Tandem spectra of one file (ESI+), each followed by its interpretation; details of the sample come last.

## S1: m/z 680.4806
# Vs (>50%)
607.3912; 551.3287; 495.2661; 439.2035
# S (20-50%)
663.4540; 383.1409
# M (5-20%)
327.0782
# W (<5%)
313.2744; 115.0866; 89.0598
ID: [M+NH4]+ of C42H63O4P, probably Tris(2,4-di-tert-butylphenyl)phosphate, CC(C)(C)c1ccc(OP(=O)(Oc2ccc(C(C)(C)C)cc2C(C)(C)C)Oc2ccc(C(C)(C)C)cc2C(C)(C)C)c(C(C)(C)C)c1. Likely class: Organic phosphoric acids and derivatives. Estimated probability 0.84. RT 655 s.
Peaks:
663.4540 = C42H64O4P+
607.3912 = C38H56O4P+
551.3287 = C34H48O4P+
495.2661 = C30H40O4P+
439.2035 = C26H32O4P+
383.1409 = C22H24O4P+
327.0782 = C18H16O4P+
Ranked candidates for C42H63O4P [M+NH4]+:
Tris(2,4-di-tert-butylphenyl)phosphate, CC(C)(C)c1ccc(OP(=O)(Oc2ccc(C(C)(C)C)cc2C(C)(C)C)Oc2ccc(C(C)(C)C)cc2C(C)(C)C)c(C(C)(C)C)c1: 84%
something else: 16%

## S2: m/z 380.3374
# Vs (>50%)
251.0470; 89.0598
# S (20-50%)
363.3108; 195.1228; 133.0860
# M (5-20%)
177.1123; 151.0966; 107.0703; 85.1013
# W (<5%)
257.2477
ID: Composition C20H46NO5+; not identified further. Likely class: Organooxygen compounds. Estimated probability 0.99. RT 656 s.
Peaks:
363.3108 = C20H43O5+
195.1228 = C8H19O5+
151.0966 = C6H15O4+
107.0703 = C4H11O3+
85.1013 = C6H13+

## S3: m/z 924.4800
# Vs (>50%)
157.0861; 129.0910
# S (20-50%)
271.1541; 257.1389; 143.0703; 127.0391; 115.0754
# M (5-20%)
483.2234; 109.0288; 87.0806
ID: Low-mass fragments fit 157.0861 C8H13O3+, 143.0703 C7H11O3+, 129.0910 C7H13O2+, 127.0391 C6H7O3+, 115.0754 C6H11O2+, 109.0288 C6H5O2+, 87.0806 C5H11O+. RT 657 s.

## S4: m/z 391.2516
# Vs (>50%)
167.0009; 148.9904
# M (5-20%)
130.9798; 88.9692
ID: Ion C20H39O5S+, likely [M+H]+ of C20H38O5S; structure open. Estimated probability 0.88. RT 659 s.
Peaks:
167.0009 = C4H7O5S+
148.9904 = C4H5O4S+
130.9798 = C4H3O3S+
88.9692 = C2HO2S+
Ranked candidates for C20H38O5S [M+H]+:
CCCCC(CC)COC(=O)CS(=O)CC(=O)OCC(CC)CCCC (in silico): 13%
bis(2-ethylhexyl) 2-hydroxysulfanylbutanedioate, CCCCC(CC)COC(=O)CC(SO)C(=O)OCC(CC)CCCC: 4%
something else: 83%

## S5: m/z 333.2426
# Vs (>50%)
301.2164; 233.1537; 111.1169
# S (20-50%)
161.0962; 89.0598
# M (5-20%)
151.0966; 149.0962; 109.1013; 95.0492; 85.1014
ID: Ion C21H33O3+, likely [M+H]+ of C21H32O3; structure open. Estimated probability 0.75. RT 661 s.
Peaks:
301.2164 = C20H29O2+
233.1537 = C15H21O2+
161.0962 = C11H13O+
149.0962 = C10H13O+
111.1169 = C8H15+
109.1013 = C8H13+
95.0492 = C6H7O+
85.1014 = C6H13+

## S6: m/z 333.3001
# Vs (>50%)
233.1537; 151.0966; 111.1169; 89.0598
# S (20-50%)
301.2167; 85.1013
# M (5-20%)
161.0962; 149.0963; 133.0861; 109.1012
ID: Tentatively 2-[2-(2-tridecoxyethoxy)ethoxy]ethanol, CCCCCCCCCCCCCOCCOCCOCCO or a related isomer (C19H40O4, [M+H]+). Likely class: Organooxygen compounds. Estimated probability 0.51. RT 662 s.
Peaks:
151.0966 = C6H15O4+
111.1169 = C8H15+
109.1012 = C8H13+
85.1013 = C6H13+
Ranked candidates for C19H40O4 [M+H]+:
2-[2-(2-tridecoxyethoxy)ethoxy]ethanol, CCCCCCCCCCCCCOCCOCCOCCO: 26%
2-[2-[2-(11-methyldodecoxy)ethoxy]ethoxy]ethanol, CC(C)CCCCCCCCCCOCCOCCOCCO: 4%
something else: 70%

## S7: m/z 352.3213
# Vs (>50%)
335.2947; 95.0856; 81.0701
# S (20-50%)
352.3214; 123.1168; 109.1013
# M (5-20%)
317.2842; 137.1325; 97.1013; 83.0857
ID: Tentatively the lipid FA 22:3 (C22H38O2, [M+NH4]+). Estimated probability 0.55. RT 662 s.
Peaks:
352.3214 = precursor
335.2947 = C22H39O2+
317.2842 = C22H37O+
137.1325 = C10H17+
123.1168 = C9H15+
109.1013 = C8H13+
97.1013 = C7H13+
95.0856 = C7H11+
83.0857 = C6H11+
81.0701 = C6H9+

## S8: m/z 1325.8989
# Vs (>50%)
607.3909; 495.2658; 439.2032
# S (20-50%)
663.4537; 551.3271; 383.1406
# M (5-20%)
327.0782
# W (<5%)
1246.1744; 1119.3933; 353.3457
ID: Tentatively Tris(2,4-di-tert-butylphenyl)phosphate, CC(C)(C)c1ccc(OP(=O)(Oc2ccc(C(C)(C)C)cc2C(C)(C)C)Oc2ccc(C(C)(C)C)cc2C(C)(C)C)c(C(C)(C)C)c1 (C42H63O4P, [2M+H]+). This ion alone may not settle the call. Estimated probability 0.63. RT 670 s.
Peaks:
495.2658 = C30H40O4P+
439.2032 = C26H32O4P+
383.1406 = C22H24O4P+
327.0782 = C18H16O4P+

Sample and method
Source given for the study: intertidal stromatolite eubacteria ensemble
Instrument: Q Exactive
Material: pool water (dissolved organic matter)
Method: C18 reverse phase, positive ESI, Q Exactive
Setting: stromatolite barrage pool
Site: S4
Dataset: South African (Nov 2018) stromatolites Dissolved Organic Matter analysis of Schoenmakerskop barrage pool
